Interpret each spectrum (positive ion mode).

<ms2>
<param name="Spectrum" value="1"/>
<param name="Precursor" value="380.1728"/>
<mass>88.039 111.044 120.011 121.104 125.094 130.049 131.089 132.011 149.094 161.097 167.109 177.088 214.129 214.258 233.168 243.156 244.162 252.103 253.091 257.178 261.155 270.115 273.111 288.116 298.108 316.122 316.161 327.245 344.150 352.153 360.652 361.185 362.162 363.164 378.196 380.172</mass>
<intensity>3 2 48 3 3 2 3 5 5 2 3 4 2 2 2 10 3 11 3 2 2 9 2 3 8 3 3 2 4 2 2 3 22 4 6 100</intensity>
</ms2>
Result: Precursor loses H2O to 362.162. Ranked ion formulas (unconfirmed): C16H30NO7S+ 0.75. Top candidate: [M+H]+ of C16H29NO7S. If C16H30NO7S+: main product ions: 362.162 C16H28NO6S+, 344.150 C16H26NO5S+, 316.122 C14H22NO5S+, 298.108 C14H20NO4S+, 270.115 C13H20NO3S+, 253.091 C13H17O3S+, 252.103 C13H18NO2S+, 243.156 C13H23O4+, 177.088 C11H13O2+, 161.097 C8H17OS+, 149.094 C10H13O+, 132.011 C4H6NO2S+, 131.089 C7H15S+, 130.049 C5H8NO3+, 125.094 C8H13O+, 120.011 C3H6NO2S+, 111.044 C6H7O2+, 88.039 C3H6NO2+. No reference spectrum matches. Eluted at 3.5 min.

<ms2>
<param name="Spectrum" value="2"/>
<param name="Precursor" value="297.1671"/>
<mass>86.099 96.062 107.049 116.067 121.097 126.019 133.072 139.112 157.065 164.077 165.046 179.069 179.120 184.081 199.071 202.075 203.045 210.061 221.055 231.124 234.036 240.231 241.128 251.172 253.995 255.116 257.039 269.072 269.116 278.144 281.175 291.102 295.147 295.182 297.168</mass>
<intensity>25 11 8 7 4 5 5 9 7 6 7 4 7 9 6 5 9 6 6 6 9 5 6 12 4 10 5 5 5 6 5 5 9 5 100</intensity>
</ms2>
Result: Ion formula probably C14H26NaO5+. This ion alone may not settle the call. Eluted at 3.4 min.

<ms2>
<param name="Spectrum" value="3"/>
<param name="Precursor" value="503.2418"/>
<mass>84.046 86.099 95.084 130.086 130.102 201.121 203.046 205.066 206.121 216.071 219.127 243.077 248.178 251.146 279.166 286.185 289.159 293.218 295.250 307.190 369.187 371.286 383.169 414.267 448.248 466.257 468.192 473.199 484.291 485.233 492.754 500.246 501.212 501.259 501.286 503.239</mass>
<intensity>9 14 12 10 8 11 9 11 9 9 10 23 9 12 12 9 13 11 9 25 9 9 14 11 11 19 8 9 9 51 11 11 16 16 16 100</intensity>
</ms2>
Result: Ion formula C26H40NaO6S+; adduct and structure open. This ion alone may not settle the call. Eluted at 3.5 min.

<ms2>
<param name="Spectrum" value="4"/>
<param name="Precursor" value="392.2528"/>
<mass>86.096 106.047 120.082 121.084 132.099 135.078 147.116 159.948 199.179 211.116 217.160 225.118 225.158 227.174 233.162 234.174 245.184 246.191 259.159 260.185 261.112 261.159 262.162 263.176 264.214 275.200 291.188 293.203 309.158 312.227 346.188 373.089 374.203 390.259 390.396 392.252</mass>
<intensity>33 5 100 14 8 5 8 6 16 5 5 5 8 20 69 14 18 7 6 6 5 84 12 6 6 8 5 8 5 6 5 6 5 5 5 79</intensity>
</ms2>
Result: [M+H]+ of C21H33N3O4; a weak lead is Phe-Leu-Leu, CC(C)CC(NC(=O)C(CC(C)C)NC(=O)C(N)Cc1ccccc1)C(=O)O or something close to it. Eluted at 3.6 min.
Structure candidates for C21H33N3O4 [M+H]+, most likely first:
8% Phe-Leu-Leu, CC(C)CC(NC(=O)C(CC(C)C)NC(=O)C(N)Cc1ccccc1)C(=O)O
6% Phe-Leu-Ile, CCC(C)C(NC(=O)C(CC(C)C)NC(=O)C(N)Cc1ccccc1)C(=O)O
5% Phe-Ile-Leu, CCC(C)C(NC(=O)C(N)Cc1ccccc1)C(=O)NC(CC(C)C)C(=O)O
81% none of these
Assigned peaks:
392.252 C21H34N3O4+ (precursor)
312.227 C16H30N3O3+ (loss of C5H4O)
275.200 C18H27O2+
264.214 C13H30NO4+
261.112 C15H17O4+
260.185 C13H26NO4+
245.184 C12H25N2O3+
233.162 C14H21N2O+
227.174 C12H23N2O2+
225.158 C12H21N2O2+
217.160 C15H21O+
199.179 C11H23N2O+
147.116 C11H15+
120.082 C8H10N+
86.096 C5H12N+

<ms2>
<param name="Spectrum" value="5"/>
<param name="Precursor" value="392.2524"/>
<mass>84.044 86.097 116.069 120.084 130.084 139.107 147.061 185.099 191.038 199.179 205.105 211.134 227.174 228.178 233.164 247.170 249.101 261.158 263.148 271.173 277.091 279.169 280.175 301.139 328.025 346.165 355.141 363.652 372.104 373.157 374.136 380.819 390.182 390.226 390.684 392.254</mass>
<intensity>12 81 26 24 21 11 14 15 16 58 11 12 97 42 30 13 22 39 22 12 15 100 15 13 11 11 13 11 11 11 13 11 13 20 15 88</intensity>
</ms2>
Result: Ion formula probably C21H34N3O4+. Eluted at 3.4 min.
Structure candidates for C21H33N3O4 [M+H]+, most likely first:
10% Ile-Phe-Leu, CCC(C)C(N)C(=O)NC(Cc1ccccc1)C(=O)NC(CC(C)C)C(=O)O
8% Ile-Leu-Phe, CCC(C)C(N)C(=O)NC(CC(C)C)C(=O)NC(Cc1ccccc1)C(=O)O
8% Leu-Leu-Phe, CC(C)CC(N)C(=O)NC(CC(C)C)C(=O)NC(Cc1ccccc1)C(=O)O
7% Ile-Phe-Ile, CCC(C)C(N)C(=O)NC(Cc1ccccc1)C(=O)NC(C(=O)O)C(C)CC
5% Ile-Ile-Phe, CCC(C)C(N)C(=O)NC(C(=O)NC(Cc1ccccc1)C(=O)O)C(C)CC
62% none of these
Assigned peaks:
392.254 C21H34N3O4+ (precursor)
279.169 C15H23N2O3+
261.158 C15H21N2O2+
247.170 C16H23O2+
233.164 C14H21N2O+
227.174 C12H23N2O2+
199.179 C11H23N2O+
130.084 C6H12NO2+
116.069 C5H10NO2+
86.097 C5H12N+
84.044 C4H6NO+

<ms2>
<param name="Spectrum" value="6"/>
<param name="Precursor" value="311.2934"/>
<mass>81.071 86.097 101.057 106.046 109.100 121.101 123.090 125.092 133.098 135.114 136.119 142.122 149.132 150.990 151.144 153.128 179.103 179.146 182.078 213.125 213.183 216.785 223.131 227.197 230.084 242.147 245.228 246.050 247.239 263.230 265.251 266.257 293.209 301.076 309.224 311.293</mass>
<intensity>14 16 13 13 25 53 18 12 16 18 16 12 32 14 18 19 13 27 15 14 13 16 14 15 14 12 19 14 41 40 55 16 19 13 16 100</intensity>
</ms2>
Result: Precursor loses C2H6O to 265.251. Low-mass fragments fit 153.128 C10H17O+, 86.097 C5H12N+. No confident formula. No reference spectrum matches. Eluted at 3.5 min.

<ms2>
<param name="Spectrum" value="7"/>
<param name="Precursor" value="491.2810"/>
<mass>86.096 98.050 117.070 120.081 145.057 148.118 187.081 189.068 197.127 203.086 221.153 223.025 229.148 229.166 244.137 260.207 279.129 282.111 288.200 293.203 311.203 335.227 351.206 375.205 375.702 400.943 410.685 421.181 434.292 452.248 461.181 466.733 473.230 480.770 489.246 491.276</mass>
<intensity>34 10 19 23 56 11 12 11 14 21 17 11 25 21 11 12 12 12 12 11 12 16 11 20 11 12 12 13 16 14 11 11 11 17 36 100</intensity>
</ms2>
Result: Ion formula probably C23H40N4NaO6+. This ion alone may not settle the call. Eluted at 3.4 min.
Assigned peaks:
491.276 C23H40N4NaO6+ (precursor)
293.203 C13H29N2O5+
288.200 C15H27N3NaO+
260.207 C14H27N3Na+
229.148 C9H22N2NaO3+
221.153 C14H21O2+
145.057 C3H10N2NaO3+
120.081 C8H10N+
117.070 C9H9+
86.096 C5H12N+

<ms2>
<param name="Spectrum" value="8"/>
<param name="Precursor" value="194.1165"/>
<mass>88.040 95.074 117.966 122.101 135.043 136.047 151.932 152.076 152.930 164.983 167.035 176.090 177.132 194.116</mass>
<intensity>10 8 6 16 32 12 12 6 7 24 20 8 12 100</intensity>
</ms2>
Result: Ion formula probably C11H16NO2+. This scan alone may not settle the call. Eluted at 3.3 min.

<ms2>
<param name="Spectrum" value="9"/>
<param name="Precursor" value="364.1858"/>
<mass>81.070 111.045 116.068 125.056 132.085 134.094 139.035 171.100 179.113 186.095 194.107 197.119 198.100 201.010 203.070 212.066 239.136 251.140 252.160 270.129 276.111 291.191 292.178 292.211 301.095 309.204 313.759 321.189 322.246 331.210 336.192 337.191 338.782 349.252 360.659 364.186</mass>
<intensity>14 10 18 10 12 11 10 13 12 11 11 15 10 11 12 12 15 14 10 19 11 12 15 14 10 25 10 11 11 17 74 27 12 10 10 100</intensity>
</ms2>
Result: Ion formula C18H26N3O5+; adduct and structure open. This scan alone may not settle the call. Eluted at 3.6 min.
Assigned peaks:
364.186 C18H26N3O5+ (precursor)
336.192 C17H26N3O4+ (loss of CO)
276.111 C17H14N3O+ (loss of CH12O4)
252.160 C14H22NO3+
239.136 C12H19N2O3+
212.066 C8H10N3O4+
203.070 C12H11O3+
198.100 C12H12N3+
171.100 C9H15O3+
139.035 C2H7N2O5+
134.094 C9H12N+
125.056 C2H9N2O4+
111.045 C6H7O2+
81.070 C6H9+

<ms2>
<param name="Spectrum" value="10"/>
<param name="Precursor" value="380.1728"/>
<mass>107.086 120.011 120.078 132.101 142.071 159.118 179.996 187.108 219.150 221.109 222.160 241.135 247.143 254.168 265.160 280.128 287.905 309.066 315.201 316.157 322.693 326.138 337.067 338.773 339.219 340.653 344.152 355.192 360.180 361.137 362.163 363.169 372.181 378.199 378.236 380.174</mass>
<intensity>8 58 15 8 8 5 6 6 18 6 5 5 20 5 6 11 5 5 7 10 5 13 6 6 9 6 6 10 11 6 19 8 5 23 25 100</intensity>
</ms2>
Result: Precursor loses H2O to 362.163, 3 H2O to 326.138, CH2O2 + H2O to 316.157. Low-mass fragments fit 107.086 C8H11+. No confident formula. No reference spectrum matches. Eluted at 3.2 min.

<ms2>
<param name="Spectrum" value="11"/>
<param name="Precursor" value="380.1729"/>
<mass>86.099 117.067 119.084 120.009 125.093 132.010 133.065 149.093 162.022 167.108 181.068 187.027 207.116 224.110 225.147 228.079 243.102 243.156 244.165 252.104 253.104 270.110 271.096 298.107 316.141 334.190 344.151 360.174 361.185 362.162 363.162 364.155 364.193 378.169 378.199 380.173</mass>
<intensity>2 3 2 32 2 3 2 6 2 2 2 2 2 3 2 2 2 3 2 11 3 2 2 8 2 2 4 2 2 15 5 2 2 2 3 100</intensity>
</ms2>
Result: Precursor loses H2O to 362.162, 2 H2O to 344.151. No confident formula. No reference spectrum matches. Eluted at 3.5 min.

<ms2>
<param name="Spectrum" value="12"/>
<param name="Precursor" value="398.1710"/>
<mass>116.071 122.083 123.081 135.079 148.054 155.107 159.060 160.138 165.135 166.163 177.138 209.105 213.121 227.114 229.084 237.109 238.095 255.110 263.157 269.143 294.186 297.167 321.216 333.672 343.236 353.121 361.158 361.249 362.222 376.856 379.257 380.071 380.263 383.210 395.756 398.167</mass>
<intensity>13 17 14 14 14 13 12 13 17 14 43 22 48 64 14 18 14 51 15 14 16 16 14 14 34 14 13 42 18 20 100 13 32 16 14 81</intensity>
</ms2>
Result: Ion formula probably C21H24N3O5+. This scan alone may not settle the call. Eluted at 3.6 min.

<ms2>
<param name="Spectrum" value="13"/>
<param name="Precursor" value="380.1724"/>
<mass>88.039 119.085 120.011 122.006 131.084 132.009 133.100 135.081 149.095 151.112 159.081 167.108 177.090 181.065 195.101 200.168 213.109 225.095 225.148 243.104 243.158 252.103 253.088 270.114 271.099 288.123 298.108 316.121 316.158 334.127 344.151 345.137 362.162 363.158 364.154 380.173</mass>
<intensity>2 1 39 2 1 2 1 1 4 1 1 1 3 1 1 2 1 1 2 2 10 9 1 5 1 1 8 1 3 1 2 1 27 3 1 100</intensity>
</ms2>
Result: Precursor loses H2O to 362.162. Ranked ion formulas (unconfirmed): C16H30NO7S+ 0.66; C23H27NO2P+ 0.31. Top candidate: [M+H]+ of C16H29NO7S. If C16H30NO7S+: fragments: 362.162 C16H28NO6S+, 344.151 C16H26NO5S+, 316.158 C15H26NO4S+, 298.108 C14H20NO4S+, 270.114 C13H20NO3S+, 252.103 C13H18NO2S+, 243.158 C13H23O4+, 243.104 C12H19O3S+, 225.148 C13H21O3+, 177.090 C11H13O2+, 149.095 C10H13O+, 122.006 C6H4NS+, 120.011 C3H6NO2S+, 88.039 C3H6NO2+. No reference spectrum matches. Eluted at 3.5 min.

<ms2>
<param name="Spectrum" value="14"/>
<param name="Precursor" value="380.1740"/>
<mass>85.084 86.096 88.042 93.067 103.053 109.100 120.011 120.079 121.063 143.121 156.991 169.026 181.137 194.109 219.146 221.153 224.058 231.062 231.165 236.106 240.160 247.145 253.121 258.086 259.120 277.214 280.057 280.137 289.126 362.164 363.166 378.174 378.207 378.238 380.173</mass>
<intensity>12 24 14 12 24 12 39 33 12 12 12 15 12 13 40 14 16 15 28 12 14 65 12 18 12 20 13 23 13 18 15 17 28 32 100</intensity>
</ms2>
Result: Precursor loses H2O to 362.164. Low-mass fragments fit 86.096 C5H12N+. No confident formula. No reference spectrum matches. Eluted at 3.3 min.

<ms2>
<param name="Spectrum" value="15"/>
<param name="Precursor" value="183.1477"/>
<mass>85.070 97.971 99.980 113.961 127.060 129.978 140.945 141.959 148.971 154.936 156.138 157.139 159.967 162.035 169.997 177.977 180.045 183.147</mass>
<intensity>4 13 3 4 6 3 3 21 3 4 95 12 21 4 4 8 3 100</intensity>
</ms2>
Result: Likely formula C10H18N2O ([M+H]+, ion C10H19N2O+). Eluted at 3.5 min.
Assigned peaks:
183.147 C10H19N2O+ (precursor)
156.138 C9H18NO+ (loss of HCN)

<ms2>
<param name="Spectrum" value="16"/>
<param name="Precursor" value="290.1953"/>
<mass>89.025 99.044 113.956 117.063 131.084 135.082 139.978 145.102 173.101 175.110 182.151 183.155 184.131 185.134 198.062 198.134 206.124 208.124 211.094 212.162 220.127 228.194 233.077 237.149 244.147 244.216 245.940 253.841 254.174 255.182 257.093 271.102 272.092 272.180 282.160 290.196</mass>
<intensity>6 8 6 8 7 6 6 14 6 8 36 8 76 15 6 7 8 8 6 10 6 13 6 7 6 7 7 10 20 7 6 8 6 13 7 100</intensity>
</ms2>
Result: Ion formula probably C14H28NO5+. Eluted at 3.3 min.
Assigned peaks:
290.196 C14H28NO5+ (precursor)
254.174 C14H24NO3+ (loss of 2 H2O)
237.149 C14H21O3+ (loss of 2 H2O + NH3)
228.194 C13H26NO2+ (loss of CH2O3)
212.162 C12H22NO2+ (loss of C2H6O3)
184.131 C10H18NO2+
175.110 C12H15O+
131.084 C10H11+
99.044 C5H7O2+

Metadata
Species: Mus musculus
MS platform: maXis
Preparation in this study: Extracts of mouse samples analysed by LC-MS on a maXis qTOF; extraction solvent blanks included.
Genotype: wild type
Model: MUP-uPA
Project: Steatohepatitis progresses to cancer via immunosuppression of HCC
